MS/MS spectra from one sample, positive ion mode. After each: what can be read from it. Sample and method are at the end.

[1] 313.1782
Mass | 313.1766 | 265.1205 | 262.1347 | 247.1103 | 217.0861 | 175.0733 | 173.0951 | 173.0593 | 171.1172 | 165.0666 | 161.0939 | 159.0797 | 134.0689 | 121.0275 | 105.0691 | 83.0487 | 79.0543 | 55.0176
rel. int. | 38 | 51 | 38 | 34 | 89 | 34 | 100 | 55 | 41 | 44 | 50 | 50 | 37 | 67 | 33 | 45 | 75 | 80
Ion formula C20H25O3+; adduct and structure open. tR 7.6 min.

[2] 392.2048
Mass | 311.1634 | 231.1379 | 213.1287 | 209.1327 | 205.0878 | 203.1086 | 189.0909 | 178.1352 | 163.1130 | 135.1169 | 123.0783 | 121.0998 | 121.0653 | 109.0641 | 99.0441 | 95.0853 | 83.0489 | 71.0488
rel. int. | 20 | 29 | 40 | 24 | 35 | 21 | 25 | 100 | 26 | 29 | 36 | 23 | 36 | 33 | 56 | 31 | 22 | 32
Ion formula probably C21H30NO6+. tR 7.6 min.
Annotated peaks: 311.1634 C20H23O3+ (loss of CH7NO3); 231.1379 C15H19O2+; 209.1327 C16H17+; 205.0878 C15H11N+•; 189.0909 C12H13O2+; 178.1352 C12H18O+•; 135.1169 C10H15+; 121.0653 C8H9O+; 109.0641 C7H9O+; 99.0441 C5H7O2+; 95.0853 C7H11+; 83.0489 C5H7O+; 71.0488 C4H7O+

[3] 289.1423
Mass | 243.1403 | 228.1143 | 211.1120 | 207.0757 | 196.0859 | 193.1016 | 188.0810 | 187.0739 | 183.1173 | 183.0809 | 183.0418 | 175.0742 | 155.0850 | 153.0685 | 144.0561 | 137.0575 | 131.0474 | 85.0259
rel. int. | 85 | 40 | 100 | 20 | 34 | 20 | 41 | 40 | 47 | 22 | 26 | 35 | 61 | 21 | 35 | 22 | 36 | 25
Ion formula C17H21O4+; adduct and structure open. This scan alone may not settle the call. tR 7.6 min.

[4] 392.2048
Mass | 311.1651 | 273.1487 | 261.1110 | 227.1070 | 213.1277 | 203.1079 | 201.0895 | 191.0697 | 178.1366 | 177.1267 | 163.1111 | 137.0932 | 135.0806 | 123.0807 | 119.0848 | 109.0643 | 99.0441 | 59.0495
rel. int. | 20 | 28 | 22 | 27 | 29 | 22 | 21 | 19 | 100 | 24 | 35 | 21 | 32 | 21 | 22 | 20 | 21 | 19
Ion formula probably C21H30NO6+. tR 7.6 min.
Annotated peaks: 311.1651 C20H23O3+ (loss of CH7NO3); 273.1487 C17H21O3+; 227.1070 C15H15O2+; 213.1277 C15H17O+; 191.0697 C11H11O3+; 177.1267 C12H17O+; 163.1111 C11H15O+; 135.0806 C9H11O+; 123.0807 C8H11O+; 119.0848 C9H11+; 109.0643 C7H9O+; 99.0441 C5H7O2+; 59.0495 C3H7O+

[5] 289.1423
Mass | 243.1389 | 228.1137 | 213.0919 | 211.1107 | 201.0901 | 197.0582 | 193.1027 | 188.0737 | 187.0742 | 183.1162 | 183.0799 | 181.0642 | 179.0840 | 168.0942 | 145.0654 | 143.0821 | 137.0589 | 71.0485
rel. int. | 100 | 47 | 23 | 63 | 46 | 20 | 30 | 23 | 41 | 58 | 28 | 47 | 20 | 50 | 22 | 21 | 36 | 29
C17H21O4+; most likely C17H20O4 as [M+H]+. No structure assigned. tR 7.6 min.
Chance of each structure for C17H22O5 [M+H-H2O]+: Matricin, CC(=O)OC1CC(C)=C2C=CC(C)(O)C2C2OC(=O)C(C)C12 (0.19); Gaillardin, C=C1C(=O)OC2C=C(C)C3C(OC(C)=O)CC(C)(O)C3CC12 (0.10); C=C1C(=O)OC2C1C(OC(C)=O)CC1(C)C(O)CC=C(C)C21 (0.06); cumambrin A, C=C1C(=O)OC2C1C(OC(C)=O)CC(C)(O)C1CC=C(C)C21 (0.04); not listed (0.61)
Annotated peaks: 243.1389 C16H19O2+ (loss of CH2O2); 228.1137 C15H16O2+•; 213.0919 C14H13O2+ (loss of C3H8O2); 201.0901 C13H13O2+ (loss of C4H8O2); 183.1162 C14H15+; 183.0799 C13H11O+; 168.0942 C13H12+•; 145.0654 C10H9O+; 137.0589 C8H9O2+; 71.0485 C4H7O+

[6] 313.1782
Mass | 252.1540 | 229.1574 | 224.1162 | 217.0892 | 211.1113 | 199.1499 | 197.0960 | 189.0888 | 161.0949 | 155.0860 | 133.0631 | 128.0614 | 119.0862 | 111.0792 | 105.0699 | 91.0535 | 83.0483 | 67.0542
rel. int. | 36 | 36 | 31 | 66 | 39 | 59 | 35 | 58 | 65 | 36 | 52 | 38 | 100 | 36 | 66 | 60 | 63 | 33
Ion formula C20H25O3+; adduct and structure open. tR 7.6 min.

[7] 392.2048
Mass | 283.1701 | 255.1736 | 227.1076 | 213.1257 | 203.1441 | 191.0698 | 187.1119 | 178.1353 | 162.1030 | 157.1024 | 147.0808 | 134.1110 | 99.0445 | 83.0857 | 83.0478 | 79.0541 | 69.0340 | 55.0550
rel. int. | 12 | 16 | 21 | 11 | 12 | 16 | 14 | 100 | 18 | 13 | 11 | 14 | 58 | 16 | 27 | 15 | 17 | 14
C21H30NO6+; most likely C21H26O6 as [M+NH4]+. No structure assigned. This scan alone may not settle the call. tR 7.6 min.
Annotated peaks: 283.1701 C19H23O2+; 255.1736 C18H23O+; 227.1076 C15H15O2+; 203.1441 C14H19O+; 191.0698 C11H11O3+; 187.1119 C13H15O+; 178.1353 C12H18O+•; 162.1030 C11H14O+•; 147.0808 C10H11O+; 99.0445 C5H7O2+; 83.0857 C6H11+; 79.0541 C6H7+; 69.0340 C4H5O+; 55.0550 C4H7+

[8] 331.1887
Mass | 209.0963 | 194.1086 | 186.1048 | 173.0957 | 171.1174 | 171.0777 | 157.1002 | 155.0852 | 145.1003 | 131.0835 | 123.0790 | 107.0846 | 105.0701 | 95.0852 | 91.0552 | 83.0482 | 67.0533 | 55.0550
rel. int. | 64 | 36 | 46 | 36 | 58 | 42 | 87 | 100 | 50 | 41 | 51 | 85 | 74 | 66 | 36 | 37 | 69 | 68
C20H27O4+; most likely C20H26O4 as [M+H]+. No structure assigned. tR 7.6 min.
Annotated peaks: 194.1086 C15H14+•; 186.1048 C13H14O+•; 173.0957 C12H13O+; 171.1174 C13H15+; 155.0852 C12H11+; 145.1003 C11H13+; 107.0846 C8H11+; 105.0701 C8H9+; 95.0852 C7H11+; 91.0552 C7H7+; 67.0533 C5H7+; 55.0550 C4H7+

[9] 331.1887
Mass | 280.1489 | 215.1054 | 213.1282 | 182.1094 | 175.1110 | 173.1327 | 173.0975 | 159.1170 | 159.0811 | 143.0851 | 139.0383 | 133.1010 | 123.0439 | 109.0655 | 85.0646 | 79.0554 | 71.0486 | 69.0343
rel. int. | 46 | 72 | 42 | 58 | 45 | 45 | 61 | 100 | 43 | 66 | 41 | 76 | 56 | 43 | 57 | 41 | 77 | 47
C20H27O4+; most likely C20H26O4 as [M+H]+. No structure assigned. tR 7.6 min.
Annotated peaks: 213.1282 C15H17O+; 182.1094 C14H14+•; 175.1110 C12H15O+; 173.1327 C13H17+; 159.1170 C12H15+; 159.0811 C11H11O+; 143.0851 C11H11+; 139.0383 C7H7O3+; 133.1010 C10H13+; 123.0439 C7H7O2+; 109.0655 C7H9O+; 85.0646 C5H9O+; 71.0486 C4H7O+; 69.0343 C4H5O+

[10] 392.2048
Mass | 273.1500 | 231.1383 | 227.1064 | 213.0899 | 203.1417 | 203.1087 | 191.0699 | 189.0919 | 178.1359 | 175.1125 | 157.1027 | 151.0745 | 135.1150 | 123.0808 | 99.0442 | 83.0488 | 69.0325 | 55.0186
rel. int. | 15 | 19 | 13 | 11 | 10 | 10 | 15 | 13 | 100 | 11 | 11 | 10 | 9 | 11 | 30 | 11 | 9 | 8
C21H30NO6+; most likely C21H26O6 as [M+NH4]+. No structure assigned. This scan alone may not settle the call. tR 7.7 min.
Annotated peaks: 231.1383 C15H19O2+; 227.1064 C15H15O2+; 191.0699 C11H11O3+; 189.0919 C12H13O2+; 178.1359 C12H18O+•; 175.1125 C12H15O+; 151.0745 C9H11O2+; 123.0808 C8H11O+; 99.0442 C5H7O2+; 83.0488 C5H7O+; 69.0325 C4H5O+; 55.0186 C3H3O+

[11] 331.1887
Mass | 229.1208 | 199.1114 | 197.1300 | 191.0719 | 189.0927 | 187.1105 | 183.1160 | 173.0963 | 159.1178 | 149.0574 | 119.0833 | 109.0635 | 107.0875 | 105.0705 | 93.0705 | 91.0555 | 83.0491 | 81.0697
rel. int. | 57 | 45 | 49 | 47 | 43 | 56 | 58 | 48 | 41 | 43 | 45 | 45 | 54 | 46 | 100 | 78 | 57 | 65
C20H27O4+; most likely C20H26O4 as [M+H]+. No structure assigned. tR 7.7 min.

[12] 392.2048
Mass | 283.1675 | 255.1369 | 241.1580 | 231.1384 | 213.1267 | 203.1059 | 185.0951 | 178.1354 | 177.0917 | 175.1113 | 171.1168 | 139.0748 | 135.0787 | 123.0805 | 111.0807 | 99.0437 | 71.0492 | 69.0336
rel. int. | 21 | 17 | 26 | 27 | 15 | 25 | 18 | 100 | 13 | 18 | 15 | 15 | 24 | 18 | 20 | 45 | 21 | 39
C21H30NO6+; most likely C21H26O6 as [M+NH4]+. No structure assigned. tR 7.7 min.
Annotated peaks: 255.1369 C17H19O2+; 241.1580 C17H21O+; 231.1384 C15H19O2+; 213.1267 C15H17O+; 203.1059 C13H15O2+; 178.1354 C12H18O+•; 177.0917 C11H13O2+; 175.1113 C12H15O+; 171.1168 C13H15+; 139.0748 C8H11O2+; 123.0805 C8H11O+; 111.0807 C7H11O+; 99.0437 C5H7O2+; 71.0492 C4H7O+; 69.0336 C4H5O+

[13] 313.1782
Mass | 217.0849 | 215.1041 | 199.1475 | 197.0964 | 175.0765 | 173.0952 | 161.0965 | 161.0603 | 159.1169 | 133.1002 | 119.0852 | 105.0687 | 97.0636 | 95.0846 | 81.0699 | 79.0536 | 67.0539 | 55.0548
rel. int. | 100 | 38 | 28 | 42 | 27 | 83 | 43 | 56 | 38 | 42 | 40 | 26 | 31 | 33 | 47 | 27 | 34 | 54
Ion formula C20H25O3+; adduct and structure open. tR 7.7 min.

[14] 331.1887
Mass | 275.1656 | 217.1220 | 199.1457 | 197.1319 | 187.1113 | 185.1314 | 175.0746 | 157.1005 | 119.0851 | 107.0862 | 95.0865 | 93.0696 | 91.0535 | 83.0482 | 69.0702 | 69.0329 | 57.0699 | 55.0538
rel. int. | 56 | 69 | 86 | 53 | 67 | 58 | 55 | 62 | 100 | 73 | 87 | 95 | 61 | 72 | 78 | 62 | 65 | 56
C20H27O4+; most likely C20H26O4 as [M+H]+. No structure assigned. tR 7.7 min.
Annotated peaks: 217.1220 C14H17O2+; 197.1319 C15H17+; 187.1113 C13H15O+; 175.0746 C11H11O2+; 157.1005 C12H13+; 119.0851 C9H11+; 107.0862 C8H11+; 95.0865 C7H11+; 93.0696 C7H9+; 91.0535 C7H7+; 83.0482 C5H7O+; 69.0702 C5H9+; 69.0329 C4H5O+; 57.0699 C4H9+; 55.0538 C4H7+

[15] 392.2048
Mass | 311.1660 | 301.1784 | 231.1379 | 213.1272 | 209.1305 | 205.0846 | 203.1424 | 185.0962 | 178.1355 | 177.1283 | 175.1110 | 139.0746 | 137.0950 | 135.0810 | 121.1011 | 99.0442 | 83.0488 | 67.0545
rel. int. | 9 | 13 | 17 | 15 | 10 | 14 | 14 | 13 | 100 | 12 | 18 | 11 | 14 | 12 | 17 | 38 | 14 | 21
C21H30NO6+; most likely C21H26O6 as [M+NH4]+. No structure assigned. tR 7.7 min.
Annotated peaks: 231.1379 C15H19O2+; 213.1272 C15H17O+; 203.1424 C14H19O+; 185.0962 C13H13O+; 178.1355 C12H18O+•; 177.1283 C12H17O+; 175.1110 C12H15O+; 139.0746 C8H11O2+; 135.0810 C9H11O+; 99.0442 C5H7O2+; 83.0488 C5H7O+; 67.0545 C5H7+

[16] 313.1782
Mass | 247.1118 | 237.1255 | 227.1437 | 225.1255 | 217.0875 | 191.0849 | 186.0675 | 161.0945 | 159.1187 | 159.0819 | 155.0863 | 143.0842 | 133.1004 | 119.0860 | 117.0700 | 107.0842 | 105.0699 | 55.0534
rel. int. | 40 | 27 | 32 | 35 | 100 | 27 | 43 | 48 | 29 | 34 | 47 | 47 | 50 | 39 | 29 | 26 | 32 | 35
Ion formula C20H25O3+; adduct and structure open. tR 7.7 min.
Annotated peaks: 247.1118 C18H15O+ (loss of C2H10O2); 227.1437 C16H19O+ (loss of C4H6O2); 186.0675 C12H10O2+•; 155.0863 C12H11+; 133.1004 C10H13+; 119.0860 C9H11+; 117.0700 C9H9+; 105.0699 C8H9+; 55.0534 C4H7+

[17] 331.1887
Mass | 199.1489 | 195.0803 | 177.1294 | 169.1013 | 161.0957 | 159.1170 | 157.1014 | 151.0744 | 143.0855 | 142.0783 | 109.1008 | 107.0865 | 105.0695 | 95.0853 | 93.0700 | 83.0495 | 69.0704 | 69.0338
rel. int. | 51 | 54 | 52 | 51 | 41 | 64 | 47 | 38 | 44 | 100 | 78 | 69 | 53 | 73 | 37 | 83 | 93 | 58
C20H27O4+; most likely C20H26O4 as [M+H]+. No structure assigned. tR 7.7 min.
Annotated peaks: 199.1489 C15H19+; 169.1013 C13H13+; 161.0957 C11H13O+; 159.1170 C12H15+; 157.1014 C12H13+; 143.0855 C11H11+; 142.0783 C11H10+•; 109.1008 C8H13+; 107.0865 C8H11+; 105.0695 C8H9+; 95.0853 C7H11+; 93.0700 C7H9+; 83.0495 C5H7O+; 69.0704 C5H9+; 69.0338 C4H5O+

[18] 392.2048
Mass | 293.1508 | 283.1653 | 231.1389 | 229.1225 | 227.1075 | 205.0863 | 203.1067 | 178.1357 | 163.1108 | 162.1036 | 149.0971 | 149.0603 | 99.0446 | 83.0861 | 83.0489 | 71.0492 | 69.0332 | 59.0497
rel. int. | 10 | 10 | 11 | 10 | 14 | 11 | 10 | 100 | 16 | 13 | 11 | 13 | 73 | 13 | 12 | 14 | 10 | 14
C21H30NO6+; most likely C21H26O6 as [M+NH4]+. No structure assigned. tR 7.7 min.
Annotated peaks: 231.1389 C15H19O2+; 229.1225 C15H17O2+; 227.1075 C15H15O2+; 205.0863 C12H13O3+; 203.1067 C13H15O2+; 178.1357 C12H18O+•; 163.1108 C11H15O+; 162.1036 C11H14O+•; 149.0971 C10H13O+; 149.0603 C9H9O2+; 99.0446 C5H7O2+; 83.0861 C6H11+; 83.0489 C5H7O+; 71.0492 C4H7O+; 69.0332 C4H5O+; 59.0497 C3H7O+

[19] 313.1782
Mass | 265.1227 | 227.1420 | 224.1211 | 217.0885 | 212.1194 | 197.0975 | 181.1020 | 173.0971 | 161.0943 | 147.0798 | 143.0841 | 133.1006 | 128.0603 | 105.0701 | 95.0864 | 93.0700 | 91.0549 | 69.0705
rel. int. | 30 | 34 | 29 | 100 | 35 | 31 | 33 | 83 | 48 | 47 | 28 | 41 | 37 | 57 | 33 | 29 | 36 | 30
Ion formula C20H25O3+; adduct and structure open. tR 7.7 min.

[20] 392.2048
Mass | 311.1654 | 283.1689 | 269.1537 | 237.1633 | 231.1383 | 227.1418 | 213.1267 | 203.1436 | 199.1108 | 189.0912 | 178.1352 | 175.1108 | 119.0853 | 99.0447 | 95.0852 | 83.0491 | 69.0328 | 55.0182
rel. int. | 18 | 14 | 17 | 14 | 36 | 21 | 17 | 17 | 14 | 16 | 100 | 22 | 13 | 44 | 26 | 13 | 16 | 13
C21H30NO6+; most likely C21H26O6 as [M+NH4]+. No structure assigned. tR 7.7 min.
Annotated peaks: 311.1654 C20H23O3+ (loss of CH7NO3); 283.1689 C19H23O2+; 269.1537 C18H21O2+; 237.1633 C18H21+; 231.1383 C15H19O2+; 213.1267 C15H17O+; 203.1436 C14H19O+; 189.0912 C12H13O2+; 178.1352 C12H18O+•; 119.0853 C9H11+; 99.0447 C5H7O2+; 95.0852 C7H11+; 83.0491 C5H7O+; 69.0328 C4H5O+; 55.0182 C3H3O+

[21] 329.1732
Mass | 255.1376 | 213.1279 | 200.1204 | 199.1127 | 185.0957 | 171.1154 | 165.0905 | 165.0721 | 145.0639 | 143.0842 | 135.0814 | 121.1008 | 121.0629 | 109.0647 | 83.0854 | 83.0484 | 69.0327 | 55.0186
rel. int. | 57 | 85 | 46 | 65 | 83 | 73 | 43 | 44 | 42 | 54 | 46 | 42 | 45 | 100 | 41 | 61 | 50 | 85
C20H25O4+; most likely C20H24O4 as [M+H]+. No structure assigned. tR 7.7 min.
Annotated peaks: 255.1376 C17H19O2+ (loss of C3H6O2); 213.1279 C15H17O+; 200.1204 C14H16O+•; 199.1127 C14H15O+; 185.0957 C13H13O+; 165.0905 C10H13O2+; 145.0639 C10H9O+; 135.0814 C9H11O+; 109.0647 C7H9O+; 83.0854 C6H11+; 83.0484 C5H7O+; 69.0327 C4H5O+; 55.0186 C3H3O+

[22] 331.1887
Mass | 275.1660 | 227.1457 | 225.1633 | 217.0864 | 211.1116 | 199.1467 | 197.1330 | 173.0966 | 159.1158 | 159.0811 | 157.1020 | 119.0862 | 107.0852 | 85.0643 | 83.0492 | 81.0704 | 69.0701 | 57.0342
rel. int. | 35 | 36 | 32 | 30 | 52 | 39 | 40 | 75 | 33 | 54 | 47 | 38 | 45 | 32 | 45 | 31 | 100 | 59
C20H27O4+; most likely C20H26O4 as [M+H]+. No structure assigned. tR 7.7 min.
Annotated peaks: 225.1633 C17H21+; 217.0864 C13H13O3+; 211.1116 C15H15O+; 197.1330 C15H17+; 173.0966 C12H13O+; 159.0811 C11H11O+; 157.1020 C12H13+; 119.0862 C9H11+; 107.0852 C8H11+; 85.0643 C5H9O+; 83.0492 C5H7O+; 81.0704 C6H9+; 69.0701 C5H9+; 57.0342 C3H5O+

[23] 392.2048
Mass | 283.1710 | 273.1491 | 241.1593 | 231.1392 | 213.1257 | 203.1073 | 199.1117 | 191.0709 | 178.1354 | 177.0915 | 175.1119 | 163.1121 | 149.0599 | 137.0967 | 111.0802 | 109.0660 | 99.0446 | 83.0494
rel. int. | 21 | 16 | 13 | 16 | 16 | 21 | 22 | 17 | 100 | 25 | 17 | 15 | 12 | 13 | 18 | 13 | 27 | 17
C21H30NO6+; most likely C21H26O6 as [M+NH4]+. No structure assigned. tR 7.7 min.
Annotated peaks: 273.1491 C17H21O3+; 241.1593 C17H21O+; 203.1073 C13H15O2+; 199.1117 C14H15O+; 191.0709 C11H11O3+; 178.1354 C12H18O+•; 177.0915 C11H13O2+; 175.1119 C12H15O+; 163.1121 C11H15O+; 149.0599 C9H9O2+; 137.0967 C9H13O+; 111.0802 C7H11O+; 99.0446 C5H7O2+; 83.0494 C5H7O+

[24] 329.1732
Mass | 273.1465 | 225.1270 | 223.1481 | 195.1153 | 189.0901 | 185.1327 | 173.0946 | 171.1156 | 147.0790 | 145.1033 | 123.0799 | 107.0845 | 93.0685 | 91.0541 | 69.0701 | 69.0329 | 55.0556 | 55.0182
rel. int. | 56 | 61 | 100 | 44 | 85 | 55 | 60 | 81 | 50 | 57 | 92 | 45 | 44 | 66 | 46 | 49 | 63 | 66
Ion formula C20H25O4+; adduct and structure open. tR 7.7 min.

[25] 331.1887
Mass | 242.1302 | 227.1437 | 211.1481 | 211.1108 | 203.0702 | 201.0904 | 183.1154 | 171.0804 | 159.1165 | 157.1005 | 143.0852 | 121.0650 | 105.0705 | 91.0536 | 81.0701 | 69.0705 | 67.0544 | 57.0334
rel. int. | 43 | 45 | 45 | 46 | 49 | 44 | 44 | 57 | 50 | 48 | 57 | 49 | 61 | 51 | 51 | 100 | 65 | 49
C20H27O4+; most likely C20H26O4 as [M+H]+. No structure assigned. tR 7.8 min.
Annotated peaks: 242.1302 C16H18O2+•; 227.1437 C16H19O+; 211.1481 C16H19+; 203.0702 C12H11O3+; 201.0904 C13H13O2+; 171.0804 C12H11O+; 159.1165 C12H15+; 157.1005 C12H13+; 143.0852 C11H11+; 121.0650 C8H9O+; 105.0705 C8H9+; 91.0536 C7H7+; 81.0701 C6H9+; 69.0705 C5H9+; 67.0544 C5H7+; 57.0334 C3H5O+

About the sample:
Organism: Sandwithia guyanensis
Mass spectrometer: 6520 Quadrupole Time-of-Flight LC/MS
Preparation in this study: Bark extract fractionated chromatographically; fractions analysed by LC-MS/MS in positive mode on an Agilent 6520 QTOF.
This injection: material: bark; fraction: F5
Title: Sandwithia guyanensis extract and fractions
Tags: Sandwithia, Euphorbiaceae
